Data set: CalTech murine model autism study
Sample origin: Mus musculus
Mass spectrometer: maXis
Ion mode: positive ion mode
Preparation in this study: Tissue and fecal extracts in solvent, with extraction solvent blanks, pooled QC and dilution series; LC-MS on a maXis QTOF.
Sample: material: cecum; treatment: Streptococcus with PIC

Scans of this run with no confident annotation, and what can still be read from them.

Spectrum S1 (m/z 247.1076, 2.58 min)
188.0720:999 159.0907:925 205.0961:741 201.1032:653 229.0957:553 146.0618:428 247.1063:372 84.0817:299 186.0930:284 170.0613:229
Neutral losses: C2H2O to 205.0961, CH2O2 to 201.1032. [M+H]+ of C13H14N2O3; best candidate, uncertain: N-Acetyltryptophan, CC(=O)NC(Cc1c[nH]c2ccccc12)C(=O)O.
Structure candidates for C13H14N2O3 [M+H]+, most likely first: N-Acetyltryptophan, CC(=O)NC(Cc1c[nH]c2ccccc12)C(=O)O: 0.61; something else: 0.39

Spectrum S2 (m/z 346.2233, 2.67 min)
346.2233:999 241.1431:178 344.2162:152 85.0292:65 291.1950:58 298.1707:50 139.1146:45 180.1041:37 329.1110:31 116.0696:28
Low-mass fragments fit 116.0696 C5H10NO2+, 85.0292 C4H5O2+. No confident formula. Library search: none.

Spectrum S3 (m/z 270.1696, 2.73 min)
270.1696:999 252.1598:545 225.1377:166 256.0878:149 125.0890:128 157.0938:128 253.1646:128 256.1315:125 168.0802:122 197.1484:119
Neutral losses: H2O to 252.1598. Ion C14H24NO4+, likely [M+H]+ of C14H23NO4; structure open.

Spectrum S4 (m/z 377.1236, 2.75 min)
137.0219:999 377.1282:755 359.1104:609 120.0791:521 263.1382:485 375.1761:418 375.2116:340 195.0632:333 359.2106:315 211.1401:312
No confident formula. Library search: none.

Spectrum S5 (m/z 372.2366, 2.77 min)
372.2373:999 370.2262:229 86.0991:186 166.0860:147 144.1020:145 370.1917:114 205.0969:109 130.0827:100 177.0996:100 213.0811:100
No confident formula. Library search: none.

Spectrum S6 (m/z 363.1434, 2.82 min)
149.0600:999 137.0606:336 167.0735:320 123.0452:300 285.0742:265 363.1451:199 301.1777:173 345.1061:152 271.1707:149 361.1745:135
Tentative composition C19H23O7+.

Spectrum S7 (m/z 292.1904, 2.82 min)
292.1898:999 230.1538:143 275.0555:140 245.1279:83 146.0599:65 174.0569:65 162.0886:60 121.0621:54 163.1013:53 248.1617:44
Ion C17H26NO3+, likely [M+H]+ of C17H25NO3; structure open.

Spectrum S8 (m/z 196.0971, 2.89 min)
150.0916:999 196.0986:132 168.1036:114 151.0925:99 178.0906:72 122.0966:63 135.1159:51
Neutral losses: CO to 168.1036, CH2O2 to 150.0916. Ion C10H14NO3+, likely [M+H]+ of C10H13NO3; structure open. This scan alone may not settle the call.
Structure candidates for C10H13NO3 [M+H]+, most likely first: alpha-Methyl-m-tyrosine, CC(N)(Cc1cccc(O)c1)C(=O)O: 0.12; something else: 0.88

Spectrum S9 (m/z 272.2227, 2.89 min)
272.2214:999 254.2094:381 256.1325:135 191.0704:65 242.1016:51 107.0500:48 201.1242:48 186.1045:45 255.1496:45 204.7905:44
Tentative composition C15H30NO3+.

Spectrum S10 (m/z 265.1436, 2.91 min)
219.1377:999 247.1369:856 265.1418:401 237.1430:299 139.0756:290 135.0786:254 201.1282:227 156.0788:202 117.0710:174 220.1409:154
Neutral losses: CH2O2 to 219.1377, CH2O2 + H2O to 201.1282. Ion C15H21O4+, likely [M+H]+ of C15H20O4; structure open.

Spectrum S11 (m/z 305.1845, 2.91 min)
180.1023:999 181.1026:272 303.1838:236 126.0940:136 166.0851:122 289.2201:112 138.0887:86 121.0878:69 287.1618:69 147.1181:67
Ion C17H25N2O3+, likely [M+H]+ of C17H24N2O3; structure open. This scan alone may not settle the call.

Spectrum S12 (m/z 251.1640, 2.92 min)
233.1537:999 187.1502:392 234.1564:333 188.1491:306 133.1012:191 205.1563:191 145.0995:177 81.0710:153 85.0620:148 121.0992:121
Neutral losses: H2O to 233.1537. Ion C15H23O3+, likely [M+H]+ of C15H22O3; structure open.

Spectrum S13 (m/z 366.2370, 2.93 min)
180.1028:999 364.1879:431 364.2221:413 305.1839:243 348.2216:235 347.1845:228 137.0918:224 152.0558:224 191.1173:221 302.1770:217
Tentative composition C19H32N3O4+. This scan alone may not settle the call.

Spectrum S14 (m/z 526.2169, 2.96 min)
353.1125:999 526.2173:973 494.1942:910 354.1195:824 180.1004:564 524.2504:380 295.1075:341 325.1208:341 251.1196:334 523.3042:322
Neutral losses: CH4O to 494.1942. No confident formula. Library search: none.

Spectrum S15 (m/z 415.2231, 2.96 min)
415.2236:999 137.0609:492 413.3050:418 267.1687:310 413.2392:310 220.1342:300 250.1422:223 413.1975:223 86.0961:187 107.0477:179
Low-mass fragments fit 86.0961 C5H12N+. Often a marker: 86.0961 (leucine or isoleucine immonium); isomers are possible. No confident formula. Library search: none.

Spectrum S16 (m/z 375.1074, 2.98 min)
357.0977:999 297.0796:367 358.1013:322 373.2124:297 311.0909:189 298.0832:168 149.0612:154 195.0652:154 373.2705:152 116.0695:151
Neutral losses: H2O to 357.0977, CH2O2 + H2O to 311.0909. Tentative composition C19H19O8+.

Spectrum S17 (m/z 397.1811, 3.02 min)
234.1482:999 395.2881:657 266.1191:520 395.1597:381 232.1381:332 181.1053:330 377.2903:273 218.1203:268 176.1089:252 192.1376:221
Tentative composition C19H29N2O5S+. This scan alone may not settle the call.

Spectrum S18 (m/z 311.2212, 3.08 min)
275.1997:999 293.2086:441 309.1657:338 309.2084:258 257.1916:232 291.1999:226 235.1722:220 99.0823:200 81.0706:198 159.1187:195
Neutral losses: 2 H2O to 275.1997, 3 H2O to 257.1916. Ion formula C18H31O4+; adduct and structure open. Much of the strong signal is not assigned to this ion.

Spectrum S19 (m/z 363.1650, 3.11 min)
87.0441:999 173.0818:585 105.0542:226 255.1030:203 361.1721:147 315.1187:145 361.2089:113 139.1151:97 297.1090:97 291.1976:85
[M+H]+ of C16H26O9; best candidate, uncertain: CC(O)CC(=O)OC(C)CC(=O)OC(C)CC(=O)OC(C)CC(=O)O.
Structure candidates for C16H26O9 [M+H]+, most likely first: CC(O)CC(=O)OC(C)CC(=O)OC(C)CC(=O)OC(C)CC(=O)O: 0.68; something else: 0.32

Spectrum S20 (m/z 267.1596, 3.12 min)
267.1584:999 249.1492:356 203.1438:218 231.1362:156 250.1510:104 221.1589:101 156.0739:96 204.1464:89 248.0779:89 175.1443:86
Neutral losses: H2O to 249.1492, CH2O2 + H2O to 203.1438. Formula candidates: C15H23O4+, score 0.83. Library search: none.

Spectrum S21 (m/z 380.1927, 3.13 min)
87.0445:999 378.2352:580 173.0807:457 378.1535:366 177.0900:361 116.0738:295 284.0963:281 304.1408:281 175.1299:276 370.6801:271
Low-mass fragments fit 87.0445 C4H7O2+. No confident formula. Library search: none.

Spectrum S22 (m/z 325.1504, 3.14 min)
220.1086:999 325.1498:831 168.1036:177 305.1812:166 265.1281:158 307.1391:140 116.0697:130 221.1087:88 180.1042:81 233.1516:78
Neutral losses: H2O to 307.1391, C2H4O2 to 265.1281. Low-mass fragments fit 116.0697 C5H10NO2+. No confident formula. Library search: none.

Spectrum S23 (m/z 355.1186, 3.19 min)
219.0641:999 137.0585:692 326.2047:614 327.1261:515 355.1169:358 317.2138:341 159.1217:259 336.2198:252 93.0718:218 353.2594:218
Neutral losses: CO to 327.1261. Tentative composition C20H19O6+. Much of the strong signal is not assigned to this ion.

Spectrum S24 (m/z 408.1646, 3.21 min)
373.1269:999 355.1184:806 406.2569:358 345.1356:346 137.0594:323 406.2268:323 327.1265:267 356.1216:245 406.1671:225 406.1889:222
Neutral losses: H2O + NH3 to 373.1269. Tentative composition C20H26NO8+.

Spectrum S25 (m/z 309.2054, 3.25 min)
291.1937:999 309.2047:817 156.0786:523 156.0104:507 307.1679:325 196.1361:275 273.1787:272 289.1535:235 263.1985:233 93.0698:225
Neutral losses: H2O to 291.1937. Tentative composition C18H29O4+. Much of the strong signal is not assigned to this ion.

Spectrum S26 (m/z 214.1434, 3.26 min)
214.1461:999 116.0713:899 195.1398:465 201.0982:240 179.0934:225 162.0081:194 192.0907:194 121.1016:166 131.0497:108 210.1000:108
Low-mass fragments fit 121.1016 C9H13+, 116.0713 C5H10NO2+. No confident formula. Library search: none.

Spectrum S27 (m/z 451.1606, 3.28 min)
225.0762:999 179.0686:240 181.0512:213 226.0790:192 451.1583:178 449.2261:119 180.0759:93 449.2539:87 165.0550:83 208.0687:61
Formula candidates: C23H23N4O6+, score 0.16. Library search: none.

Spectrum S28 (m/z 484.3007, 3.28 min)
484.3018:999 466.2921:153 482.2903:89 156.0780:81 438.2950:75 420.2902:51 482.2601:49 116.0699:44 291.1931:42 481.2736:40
Neutral losses: H2O to 466.2921, CH2O2 to 438.2950. Low-mass fragments fit 116.0699 C5H10NO2+. Formula candidates: C24H42N3O7+, score 0.61. The first would be C24H41N3O7 as [M+H]+. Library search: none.

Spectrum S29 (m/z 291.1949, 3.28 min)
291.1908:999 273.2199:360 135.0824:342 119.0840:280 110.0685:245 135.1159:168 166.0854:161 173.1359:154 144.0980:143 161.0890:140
No confident formula. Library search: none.

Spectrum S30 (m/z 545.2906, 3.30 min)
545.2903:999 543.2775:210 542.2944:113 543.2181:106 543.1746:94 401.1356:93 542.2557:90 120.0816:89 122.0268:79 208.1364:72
Low-mass fragments fit 120.0816 C8H10N+. Often a marker: 120.0816 (phenylalanine immonium); isomers are possible. No confident formula. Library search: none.

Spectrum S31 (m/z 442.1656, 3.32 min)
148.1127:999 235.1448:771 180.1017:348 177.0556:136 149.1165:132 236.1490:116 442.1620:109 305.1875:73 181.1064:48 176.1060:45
Low-mass fragments fit 148.1127 C10H14N+. Formula candidates: C15H28N3O12+, score 0.13. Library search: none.

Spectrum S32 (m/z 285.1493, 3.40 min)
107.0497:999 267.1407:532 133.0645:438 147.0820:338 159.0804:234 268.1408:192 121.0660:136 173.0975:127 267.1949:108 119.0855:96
Neutral losses: H2O to 267.1407. Ion formula C18H21O3+; adduct and structure open.
Structure candidates for C18H22O4 [M+H-H2O]+, most likely first: Enterodiol, OCC(Cc1cccc(O)c1)C(CO)Cc1cccc(O)c1: 0.30; something else: 0.70

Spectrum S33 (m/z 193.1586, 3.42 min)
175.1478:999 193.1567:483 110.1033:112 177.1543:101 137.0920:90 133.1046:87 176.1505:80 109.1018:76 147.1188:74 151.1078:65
Neutral losses: H2O to 175.1478. Ion C13H21O+, likely [M+H]+ of C13H20O; structure open.
Structure candidates for C13H20O [M+H]+, most likely first: Edulan II, CC1CC=C2C(C)(C)CC=CC2(C)O1: 0.16; Isospirene, CC1=CCC(C)C(C)C12C=CC(C)O2: 0.14; 3,3a,7,7-tetramethyl-1,5,6,7a-tetrahydroinden-4-one, CC1=CCC2C(C)(C)CCC(=O)C12C: 0.08; 1-methyl-6-propan-2-yl-1,2,3,3a,5,7a-hexahydroinden-4-one, CC(C)C1=CC2C(C)CCC2C(=O)C1: 0.07; something else: 0.55

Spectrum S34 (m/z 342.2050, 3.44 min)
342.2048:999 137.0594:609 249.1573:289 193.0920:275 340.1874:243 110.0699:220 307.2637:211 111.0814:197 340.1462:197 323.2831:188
Low-mass fragments fit 111.0814 C7H11O+. No confident formula. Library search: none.
